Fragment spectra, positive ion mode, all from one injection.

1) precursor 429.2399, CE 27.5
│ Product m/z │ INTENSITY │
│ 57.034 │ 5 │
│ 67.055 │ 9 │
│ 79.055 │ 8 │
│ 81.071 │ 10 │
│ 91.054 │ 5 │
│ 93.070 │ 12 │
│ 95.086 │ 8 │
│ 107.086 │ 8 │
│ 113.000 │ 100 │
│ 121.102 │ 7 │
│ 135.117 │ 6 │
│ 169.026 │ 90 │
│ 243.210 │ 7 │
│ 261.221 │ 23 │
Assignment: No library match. Tentative formulas, best first: C22H38O6P+ (score 0.70, explains 79%); C27H34NaO3+ (score 0.09, explains 79%). Top candidate: [M+H]+ of C22H37O6P. Assuming C22H38O6P+: fragments: 261.221 C18H29O+, 243.210 C18H27+, 169.026 C4H10O5P+, 135.117 C10H15+, 121.102 C9H13+, 113.000 CH6O4P+, 107.086 C8H11+, 95.086 C7H11+, 93.070 C7H9+, 91.054 C7H7+, 81.071 C6H9+, 79.055 C6H7+, 67.055 C5H7+, 57.034 C3H5O+.

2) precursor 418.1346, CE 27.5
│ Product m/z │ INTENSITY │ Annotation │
│ 69.034 │ 8 │ C4H5O+ │
│ 85.029 │ 8 │ C4H5O2+ │
│ 106.065 │ 29 │ C7H8N+ │
│ 108.081 │ 100 │ C7H10N+ │
│ 123.068 │ 8 │  │
│ 124.076 │ 28 │ C7H10NO+ │
│ 134.060 │ 17 │ C8H8NO+ │
│ 136.076 │ 18 │ C8H10NO+ │
│ 152.071 │ 84 │ C8H10NO2+ │
│ 170.081 │ 25 │ C8H12NO3+ │
│ 356.134 │ 9 │ C16H22NO8+ loss of CH2O3 │
│ 374.144 │ 16 │ C16H24NO9+ loss of CO2 │
│ 400.124 │ 14 │ C17H22NO10+ loss of H2O │
│ 418.134 │ 46 │ precursor │
Assignment: [M+H]+ of C17H23NO11; probably Cc1ncc(COC2OC(COC(=O)CC(=O)O)C(O)C(O)C2O)c(CO)c1O or a near isomer. Estimated probability 0.74.
Structure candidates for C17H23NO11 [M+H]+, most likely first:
- Cc1ncc(COC2OC(COC(=O)CC(=O)O)C(O)C(O)C2O)c(CO)c1O 0.74
- none of these 0.26

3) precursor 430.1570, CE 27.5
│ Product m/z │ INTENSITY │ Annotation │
│ 136.062 │ 100 │ C5H6N5+ │
│ 430.157 │ 5 │ precursor │
Assignment: Tentatively Nc1ncnc2c1ncn2C1OC(CO)C(OC2OC(CO)C(O)C(O)C2O)C1O or a related isomer (C16H23N5O9, [M+H]+). Estimated probability 0.51.
Structure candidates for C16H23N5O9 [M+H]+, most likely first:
- Nc1ncnc2c1ncn2C1OC(CO)C(OC2OC(CO)C(O)C(O)C2O)C1O 0.24
- Nc1ncnc2c1ncn2C1OC(COC2OC(CO)C(O)C(O)C2O)C(O)C1O (in silico) 0.07
- none of these 0.69

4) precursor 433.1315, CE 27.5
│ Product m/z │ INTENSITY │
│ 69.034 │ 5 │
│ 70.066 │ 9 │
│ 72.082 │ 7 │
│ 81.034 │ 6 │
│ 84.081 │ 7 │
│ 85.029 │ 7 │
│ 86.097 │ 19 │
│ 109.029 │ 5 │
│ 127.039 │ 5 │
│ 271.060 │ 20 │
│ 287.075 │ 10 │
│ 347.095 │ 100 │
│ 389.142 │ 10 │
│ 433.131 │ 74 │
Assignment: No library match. Formula: undetermined. By mass alone: 86.097 C5H12N+, 85.029 C4H5O2+.

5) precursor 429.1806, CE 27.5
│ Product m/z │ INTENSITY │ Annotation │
│ 179.060 │ 12 │ C12H7N2+ │
│ 182.060 │ 13 │ C12H8NO+ │
│ 183.068 │ 25 │ C12H9NO+• │
│ 207.056 │ 23 │ C13H7N2O+ │
│ 225.065 │ 14 │ C13H9N2O2+ │
│ 298.144 │ 14 │ C18H20NO3+ loss of C8H5NO │
│ 313.097 │ 100 │ C20H13N2O2+ loss of C6H12O2 │
│ 336.126 │ 17 │ C23H16N2O+• │
│ 338.104 │ 13 │  │
│ 339.113 │ 47 │ C22H15N2O2+ loss of C4H10O2 │
│ 353.129 │ 13 │ C23H17N2O2+ loss of C3H8O2 │
│ 354.136 │ 24 │  │
│ 397.155 │ 20 │ C25H21N2O3+ loss of CH4O │
│ 429.180 │ 14 │ precursor │
Assignment: Best ion formula, uncertain: C26H25N2O4+. Estimated probability 0.82.

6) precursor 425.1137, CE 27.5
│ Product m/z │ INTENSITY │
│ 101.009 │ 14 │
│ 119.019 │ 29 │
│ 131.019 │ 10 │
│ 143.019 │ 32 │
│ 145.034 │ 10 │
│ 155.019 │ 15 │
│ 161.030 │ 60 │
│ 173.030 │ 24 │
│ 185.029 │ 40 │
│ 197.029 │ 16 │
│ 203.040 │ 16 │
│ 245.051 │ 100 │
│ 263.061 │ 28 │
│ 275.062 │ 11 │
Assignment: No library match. Tentative formulas, best first: C20H22N2NaO5S+ (score 0.10, explains 94%). Neutral losses: C6H10O5 to 263.061, C6H12O6 to 245.051, C12H20O10 to 101.009.

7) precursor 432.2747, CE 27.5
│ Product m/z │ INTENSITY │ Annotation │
│ 59.050 │ 45 │ C3H7O+ │
│ 105.070 │ 31 │ C8H9+ │
│ 131.086 │ 20 │ C10H11+ │
│ 155.086 │ 29 │ C12H11+ │
│ 157.101 │ 27 │ C12H13+ │
│ 159.117 │ 37 │ C12H15+ │
│ 171.117 │ 20 │ C13H15+ │
│ 211.148 │ 29 │ C16H19+ │
│ 213.164 │ 26 │ C16H21+ │
│ 237.164 │ 27 │ C18H21+ loss of C7H17NO5 │
│ 255.174 │ 47 │ C18H23O+ loss of C7H15NO4 │
│ 279.175 │ 17 │  │
│ 297.185 │ 22 │ C20H25O2+ loss of C5H13NO3 │
│ 315.196 │ 100 │ C20H27O3+ loss of C5H11NO2 │
Assignment: Best ion formula, uncertain: C25H38NO5+. Estimated probability 0.76.

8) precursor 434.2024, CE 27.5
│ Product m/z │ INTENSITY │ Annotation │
│ 55.055 │ 10 │ C4H7+ │
│ 67.055 │ 43 │ C5H7+ │
│ 70.066 │ 13 │ C4H8N+ │
│ 79.055 │ 20 │ C6H7+ │
│ 81.071 │ 52 │ C6H9+ │
│ 82.066 │ 18 │ C5H8N+ │
│ 85.029 │ 11 │ C4H5O2+ │
│ 93.071 │ 15 │ C7H9+ │
│ 95.086 │ 100 │ C7H11+ │
│ 109.065 │ 40 │ C7H9O+ │
│ 123.081 │ 78 │ C8H11O+ │
│ 128.071 │ 46 │ C6H10NO2+ │
│ 254.139 │ 23 │ C13H20NO4+ loss of C6H12O6 │
│ 272.149 │ 46 │ C13H22NO5+ loss of C6H10O5 │
Assignment: Best ion formula, uncertain: C19H32NO10+. Estimated probability 0.57.

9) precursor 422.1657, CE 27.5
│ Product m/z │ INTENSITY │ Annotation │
│ 70.066 │ 22 │ C4H8N+ │
│ 74.061 │ 100 │ C3H8NO+ │
│ 85.029 │ 14 │ C4H5O2+ │
│ 98.061 │ 36 │ C5H8NO+ │
│ 109.029 │ 11 │ C6H5O2+ │
│ 116.071 │ 44 │ C5H10NO2+ │
│ 120.066 │ 21 │ C4H10NO3+ │
│ 127.039 │ 12 │ C6H7O3+ │
│ 144.066 │ 61 │ C6H10NO3+ │
│ 154.050 │ 58 │ C7H8NO3+ │
│ 242.092 │ 22 │  │
│ 270.097 │ 22 │ C12H16NO6+ loss of C5H12O5 │
│ 280.082 │ 15 │  │
│ 288.109 │ 11 │ C12H18NO7+ loss of C5H10O4 │
Assignment: Best ion formula, uncertain: C17H28NO11+. Estimated probability 0.76.

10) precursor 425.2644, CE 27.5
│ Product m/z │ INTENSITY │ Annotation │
│ 58.066 │ 7 │ C3H8N+ │
│ 70.066 │ 9 │ C4H8N+ │
│ 84.081 │ 48 │ C5H10N+ │
│ 100.076 │ 4 │ C5H10NO+ │
│ 127.123 │ 25 │ C7H15N2+ │
│ 128.071 │ 5 │ C6H10NO2+ │
│ 130.086 │ 6 │ C6H12NO2+ │
│ 142.086 │ 14 │ C7H12NO2+ │
│ 146.060 │ 6 │ C9H8NO+ │
│ 147.044 │ 5 │ C9H7O2+ │
│ 170.118 │ 36 │ C9H16NO2+ │
│ 187.144 │ 100 │ C9H19N2O2+ │
│ 264.159 │ 4 │  │
│ 425.264 │ 55 │ precursor │
Assignment: Best ion formula, uncertain: C22H37N2O6+. Estimated probability 0.61.

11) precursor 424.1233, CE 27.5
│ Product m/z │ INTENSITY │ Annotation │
│ 134.060 │ 6 │ C8H8NO+ │
│ 176.071 │ 100 │ C10H10NO2+ │
Assignment: C19H22NO10+; most likely C19H21NO10 as [M+H]+. No structure assigned. Estimated probability 0.82.
Structure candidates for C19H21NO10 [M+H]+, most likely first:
- Cn1c(=O)cc(OC2OC(COC(=O)CC(=O)O)C(O)C(O)C2O)c2ccccc21 (in silico) 0.14
- none of these 0.86

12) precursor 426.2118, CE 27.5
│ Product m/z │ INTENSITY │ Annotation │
│ 67.055 │ 5 │ C5H7+ │
│ 81.071 │ 6 │ C6H9+ │
│ 82.066 │ 26 │ C5H8N+ │
│ 95.049 │ 7 │ C6H7O+ │
│ 109.065 │ 5 │ C7H9O+ │
│ 124.076 │ 15 │ C7H10NO+ │
│ 128.071 │ 93 │ C6H10NO2+ │
│ 137.060 │ 5 │ C8H9O2+ │
│ 142.086 │ 48 │ C7H12NO2+ │
│ 150.077 │ 23 │  │
│ 165.055 │ 6 │ C9H9O3+ │
│ 188.092 │ 100 │ C8H14NO4+ │
│ 295.116 │ 5 │  │
│ 426.214 │ 26 │ precursor │
Assignment: Best ion formula, uncertain: C21H32NO8+. Estimated probability 0.51.

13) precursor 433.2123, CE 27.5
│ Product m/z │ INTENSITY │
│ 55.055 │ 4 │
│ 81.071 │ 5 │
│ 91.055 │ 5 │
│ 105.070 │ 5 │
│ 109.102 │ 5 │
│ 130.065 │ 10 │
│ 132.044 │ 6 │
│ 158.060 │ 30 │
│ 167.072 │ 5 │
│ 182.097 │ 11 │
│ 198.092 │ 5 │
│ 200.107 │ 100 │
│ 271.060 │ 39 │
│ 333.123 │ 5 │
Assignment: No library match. Formula: undetermined. By mass alone: 132.044 C8H6NO+, 130.065 C9H8N+, 91.055 C7H7+.

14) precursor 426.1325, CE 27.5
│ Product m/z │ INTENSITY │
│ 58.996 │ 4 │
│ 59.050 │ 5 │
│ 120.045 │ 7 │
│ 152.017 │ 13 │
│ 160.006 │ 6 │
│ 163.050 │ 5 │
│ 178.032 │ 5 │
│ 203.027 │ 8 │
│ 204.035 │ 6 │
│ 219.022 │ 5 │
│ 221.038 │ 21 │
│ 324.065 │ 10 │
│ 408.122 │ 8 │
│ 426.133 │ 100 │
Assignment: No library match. Tentative formulas, best first: C18H24N3O7S+ (score 0.86, explains 83%). Top candidate: [M+H]+ of C18H23N3O7S. Assuming C18H24N3O7S+: fragments: 408.122 C18H22N3O6S+, 324.065 C13H14N3O5S+, 219.022 C10H7N2O2S+, 203.027 C10H7N2OS+, 178.032 C9H8NOS+, 163.050 C8H7N2O2+, 160.006 C5H6NO3S+, 152.017 C7H6NOS+, 120.045 C7H6NO+, 59.050 C3H7O+, 58.996 C2H3S+. Neutral losses: H2O to 408.122.

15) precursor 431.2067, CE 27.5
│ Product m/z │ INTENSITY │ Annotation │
│ 57.071 │ 54 │ C4H9+ │
│ 67.055 │ 17 │ C5H7+ │
│ 85.065 │ 14 │ C5H9O+ │
│ 109.101 │ 12 │ C8H13+ │
│ 147.044 │ 14 │ C9H7O2+ │
│ 175.039 │ 100 │ C10H7O3+ │
│ 187.039 │ 12 │ C11H7O3+ │
│ 203.034 │ 14 │ C11H7O4+ │
│ 227.070 │ 16 │ C14H11O3+ │
│ 231.102 │ 14 │ C14H15O3+ │
│ 241.086 │ 22 │ C15H13O3+ loss of C9H18O4 │
│ 245.081 │ 47 │ C14H13O4+ loss of C10H18O3 │
│ 259.097 │ 13 │ C15H15O4+ loss of C9H16O3 │
│ 317.139 │ 11 │ C18H21O5+ loss of C6H10O2 │
Assignment: [M+H]+ of C24H30O7; probably CC(C)CC(=O)OC1c2c(ccc3ccc(=O)oc23)OC(C)(C)C1OC(=O)CC(C)C or a near isomer. Estimated probability 0.81.
Structure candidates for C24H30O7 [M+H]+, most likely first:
- CC(C)CC(=O)OC1c2c(ccc3ccc(=O)oc23)OC(C)(C)C1OC(=O)CC(C)C 0.05
- CC(C)CC(=O)OC1c2c(ccc3ccc(=O)oc23)OC(C)(C)C1OC1CCCCO1 0.04
- CCC(C)C(=O)OC1c2c(ccc3ccc(=O)oc23)OC(C)(C)C1OC(=O)CC(C)C 0.03
- none of these 0.88

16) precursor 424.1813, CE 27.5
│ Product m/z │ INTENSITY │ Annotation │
│ 70.066 │ 74 │ C4H8N+ │
│ 84.045 │ 30 │ C4H6NO+ │
│ 84.081 │ 48 │ C5H10N+ │
│ 85.029 │ 42 │ C4H5O2+ │
│ 86.097 │ 60 │ C5H12N+ │
│ 95.086 │ 26 │ C7H11+ │
│ 117.034 │ 22 │ C8H5O+ │
│ 127.039 │ 22 │ C6H7O3+ │
│ 129.102 │ 38 │  │
│ 136.076 │ 30 │ C8H10NO+ │
│ 141.091 │ 81 │ C8H13O2+ │
│ 145.029 │ 49 │ C9H5O2+ │
│ 159.102 │ 36 │ C8H15O3+ │
│ 177.055 │ 100 │ C10H9O3+ │
Assignment: C17H30NO11+; most likely C17H29NO11 as [M+H]+. No structure assigned. Estimated probability 0.82.
Structure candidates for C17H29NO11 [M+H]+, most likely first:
- Neolinustatin, CCC(C)(C#N)OC1OC(COC2OC(CO)C(O)C(O)C2O)C(O)C(O)C1O 0.21
- none of these 0.79

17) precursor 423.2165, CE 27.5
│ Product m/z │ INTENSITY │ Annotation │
│ 67.055 │ 19 │ C5H7+ │
│ 81.071 │ 21 │ C6H9+ │
│ 93.070 │ 23 │ C7H9+ │
│ 95.086 │ 21 │ C7H11+ │
│ 105.070 │ 11 │ C8H9+ │
│ 107.086 │ 15 │ C8H11+ │
│ 109.102 │ 16 │ C8H13+ │
│ 119.086 │ 14 │ C9H11+ │
│ 121.102 │ 13 │ C9H13+ │
│ 135.117 │ 11 │ C10H15+ │
│ 147.044 │ 12 │ C9H7O2+ │
│ 203.034 │ 100 │ C11H7O4+ │
│ 287.091 │ 32 │ C16H15O5+ loss of C10H16 │
│ 423.217 │ 15 │ precursor │
Assignment: Best ion formula, uncertain: C26H31O5+. Estimated probability 0.82.

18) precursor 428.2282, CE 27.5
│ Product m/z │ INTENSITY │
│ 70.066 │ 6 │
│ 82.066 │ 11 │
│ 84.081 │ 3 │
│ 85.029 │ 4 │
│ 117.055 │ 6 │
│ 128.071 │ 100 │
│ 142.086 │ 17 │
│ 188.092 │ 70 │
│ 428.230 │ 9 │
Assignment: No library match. Tentative formulas, best first: C21H34NO8+ (score 0.88, explains 66%). Assuming C21H34NO8+: assigned ions: 188.092 C8H14NO4+, 142.086 C7H12NO2+, 128.071 C6H10NO2+, 117.055 C5H9O3+, 82.066 C5H8N+, 70.066 C4H8N+.

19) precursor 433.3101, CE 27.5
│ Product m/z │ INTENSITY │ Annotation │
│ 59.050 │ 67 │ C3H7O+ │
│ 85.065 │ 100 │ C5H9O+ │
│ 91.055 │ 47 │ C7H7+ │
│ 93.070 │ 27 │ C7H9+ │
│ 95.086 │ 30 │ C7H11+ │
│ 105.070 │ 40 │ C8H9+ │
│ 107.086 │ 27 │ C8H11+ │
│ 119.086 │ 58 │ C9H11+ │
│ 121.101 │ 24 │ C9H13+ │
│ 125.096 │ 24 │ C8H13O+ │
│ 145.101 │ 26 │ C11H13+ │
│ 151.112 │ 33 │ C10H15O+ │
│ 157.101 │ 27 │ C12H13+ │
│ 433.310 │ 26 │ precursor │
Assignment: Best ion formula, uncertain: C30H41O2+. Estimated probability 0.81.
Structure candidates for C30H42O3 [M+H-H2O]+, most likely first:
- CC(C=CC=C(C)C=CC1=C(C)CC(O)CC1(C)C)=CC=CC=C(C)C=CC(=O)C(C)(C)O 0.06
- CC(C=CC=C(C)C=CC12OC1(C)CC(O)CC2(C)C)=CC=CC=C(C)C=CC=C(C)CO (in silico) 0.05
- none of these 0.89

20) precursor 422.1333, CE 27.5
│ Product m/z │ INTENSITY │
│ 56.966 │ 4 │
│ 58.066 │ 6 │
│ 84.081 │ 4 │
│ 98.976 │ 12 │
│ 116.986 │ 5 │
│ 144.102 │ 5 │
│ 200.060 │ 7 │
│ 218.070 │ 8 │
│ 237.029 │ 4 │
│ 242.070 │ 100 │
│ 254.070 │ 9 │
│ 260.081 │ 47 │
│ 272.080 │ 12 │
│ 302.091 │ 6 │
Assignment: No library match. Formula: undetermined. Neutral losses: C6H10O5 to 260.081, C6H12O6 to 242.070.

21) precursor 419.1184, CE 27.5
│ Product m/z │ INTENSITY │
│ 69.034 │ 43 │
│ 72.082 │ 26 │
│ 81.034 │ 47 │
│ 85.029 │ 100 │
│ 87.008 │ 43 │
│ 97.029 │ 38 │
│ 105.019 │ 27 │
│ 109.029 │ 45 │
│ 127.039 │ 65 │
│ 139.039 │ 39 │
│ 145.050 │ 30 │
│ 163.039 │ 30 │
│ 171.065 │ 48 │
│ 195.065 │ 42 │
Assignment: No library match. Formula: undetermined. By mass alone: 145.050 C6H9O4+, 139.039 C7H7O3+, 127.039 C6H7O3+, 109.029 C6H5O2+, 105.019 C3H5O4+, 97.029 C5H5O2+, 87.008 C3H3O3+.

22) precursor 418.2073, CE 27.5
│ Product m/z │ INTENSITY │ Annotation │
│ 70.066 │ 23 │ C4H8N+ │
│ 81.071 │ 35 │ C6H9+ │
│ 84.081 │ 86 │ C5H10N+ │
│ 91.055 │ 24 │ C7H7+ │
│ 93.070 │ 37 │ C7H9+ │
│ 105.070 │ 28 │ C8H9+ │
│ 133.101 │ 40 │ C10H13+ │
│ 136.076 │ 32 │ C8H10NO+ │
│ 164.144 │ 51 │ C11H18N+ │
│ 174.128 │ 27 │ C12H16N+ │
│ 192.138 │ 53 │ C12H18NO+ │
│ 238.144 │ 25 │ C13H20NO3+ loss of C6H12O6 │
│ 256.155 │ 100 │ C13H22NO4+ loss of C6H10O5 │
│ 418.208 │ 30 │ precursor │
Assignment: Best ion formula, uncertain: C19H32NO9+. Estimated probability 0.57.

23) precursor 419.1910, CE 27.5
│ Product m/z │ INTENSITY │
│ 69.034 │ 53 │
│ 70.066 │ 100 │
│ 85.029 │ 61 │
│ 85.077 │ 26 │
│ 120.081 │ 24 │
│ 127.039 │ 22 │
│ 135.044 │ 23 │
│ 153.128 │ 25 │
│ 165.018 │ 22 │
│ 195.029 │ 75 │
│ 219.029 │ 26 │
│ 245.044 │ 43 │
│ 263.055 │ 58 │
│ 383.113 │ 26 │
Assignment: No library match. Formula: undetermined. By mass alone: 165.018 C8H5O4+, 153.128 C10H17O+, 127.039 C6H7O3+, 120.081 C8H10N+.

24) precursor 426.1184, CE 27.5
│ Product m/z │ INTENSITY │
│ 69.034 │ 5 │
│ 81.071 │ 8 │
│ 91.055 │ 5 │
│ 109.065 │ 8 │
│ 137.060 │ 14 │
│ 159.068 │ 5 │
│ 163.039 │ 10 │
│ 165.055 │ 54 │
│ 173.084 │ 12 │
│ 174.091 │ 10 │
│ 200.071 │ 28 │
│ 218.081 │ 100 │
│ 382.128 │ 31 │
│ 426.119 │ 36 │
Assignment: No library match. Tentative formulas, best first: C22H20NO8+ (score 0.87, explains 79%). Assuming C22H20NO8+: assigned ions: 382.128 C21H20NO6+, 218.081 C12H12NO3+, 200.071 C12H10NO2+, 174.091 C11H12NO+, 165.055 C9H9O3+, 163.039 C9H7O3+, 137.060 C8H9O2+, 109.065 C7H9O+, 91.055 C7H7+, 81.071 C6H9+, 69.034 C4H5O+. Neutral losses: CO2 to 382.128.

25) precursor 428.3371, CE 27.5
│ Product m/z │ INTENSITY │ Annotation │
│ 60.045 │ 80 │ C2H6NO+ │
│ 67.055 │ 15 │ C5H7+ │
│ 81.071 │ 9 │ C6H9+ │
│ 82.066 │ 15 │ C5H8N+ │
│ 93.070 │ 17 │ C7H9+ │
│ 94.066 │ 17 │ C6H8N+ │
│ 95.050 │ 14 │ C6H7O+ │
│ 110.097 │ 10 │ C7H12N+ │
│ 126.091 │ 11 │ C7H12NO+ │
│ 138.091 │ 46 │ C8H12NO+ │
│ 156.102 │ 30 │ C8H14NO2+ │
│ 174.113 │ 10 │ C8H16NO3+ │
│ 410.327 │ 30 │ C24H44NO4+ loss of H2O │
│ 428.336 │ 100 │ precursor │
Assignment: Best ion formula, uncertain: C24H46NO5+. Estimated probability 0.59.

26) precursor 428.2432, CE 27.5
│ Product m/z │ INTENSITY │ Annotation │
│ 65.039 │ 4 │  │
│ 81.034 │ 5 │ C5H5O+ │
│ 86.024 │ 21 │ C3H4NO2+ │
│ 104.035 │ 23 │ C3H6NO3+ │
│ 107.050 │ 14 │ C7H7O+ │
│ 113.060 │ 20 │ C6H9O2+ │
│ 121.029 │ 100 │ C7H5O2+ │
│ 162.055 │ 5 │ C9H8NO2+ │
│ 164.071 │ 14 │ C9H10NO2+ │
│ 180.066 │ 26 │ C9H10NO3+ │
│ 233.081 │ 15 │ C13H13O4+ loss of C12H21NO │
│ 276.123 │ 10 │ C15H18NO4+ loss of C10H16O │
│ 292.118 │ 34 │ C15H18NO5+ loss of C10H16 │
│ 428.244 │ 13 │ precursor │
Assignment: C25H34NO5+; most likely C25H33NO5 as [M+H]+. No structure assigned. Estimated probability 0.79.

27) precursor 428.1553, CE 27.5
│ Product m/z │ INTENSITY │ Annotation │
│ 70.066 │ 7 │ C4H8N+ │
│ 82.066 │ 7 │ C5H8N+ │
│ 84.081 │ 100 │ C5H10N+ │
│ 85.029 │ 9 │ C4H5O2+ │
│ 100.076 │ 3 │  │
│ 128.071 │ 17 │ C6H10NO2+ │
│ 130.086 │ 19 │ C6H12NO2+ │
│ 188.071 │ 6 │ C11H10NO2+ │
│ 256.118 │ 10 │ C12H18NO5+ loss of C7H8O5 │
│ 266.102 │ 15 │ C13H16NO5+ loss of C6H10O5 │
│ 274.129 │ 8 │ C12H20NO6+ loss of C7H6O4 │
│ 410.146 │ 3 │  │
│ 428.155 │ 56 │ precursor │
Assignment: Best ion formula, uncertain: C19H26NO10+. Estimated probability 0.83.

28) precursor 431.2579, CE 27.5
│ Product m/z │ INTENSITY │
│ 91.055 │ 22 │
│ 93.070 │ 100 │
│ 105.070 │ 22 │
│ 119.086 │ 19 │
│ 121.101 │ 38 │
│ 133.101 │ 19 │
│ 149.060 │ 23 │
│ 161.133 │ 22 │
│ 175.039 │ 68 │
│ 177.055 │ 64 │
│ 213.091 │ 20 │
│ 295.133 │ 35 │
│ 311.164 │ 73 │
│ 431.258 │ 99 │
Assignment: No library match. Tentative formulas, best first: C29H35O3+ (score 0.88, explains 100%). Assuming C29H35O3+: peaks explained: 311.164 C20H23O3+, 295.133 C19H19O3+, 213.091 C14H13O2+, 177.055 C10H9O3+, 175.039 C10H7O3+, 161.133 C12H17+, 149.060 C9H9O2+, 133.101 C10H13+, 121.101 C9H13+, 119.086 C9H11+, 105.070 C8H9+, 93.070 C7H9+, 91.055 C7H7+.

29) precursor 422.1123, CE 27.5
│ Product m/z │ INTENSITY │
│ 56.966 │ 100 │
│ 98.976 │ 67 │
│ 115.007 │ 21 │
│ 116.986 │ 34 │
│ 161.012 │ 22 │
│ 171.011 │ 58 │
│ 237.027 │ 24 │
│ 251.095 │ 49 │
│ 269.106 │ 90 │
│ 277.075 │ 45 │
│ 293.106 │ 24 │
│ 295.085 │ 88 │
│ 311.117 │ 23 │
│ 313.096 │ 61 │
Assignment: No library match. Formula: undetermined.

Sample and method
Study organism: Citrus trifoliata
Instrument: Q Exactive
Study: Reference metabolome of Citrus trifoliata, several tissues, redundant spectra removed
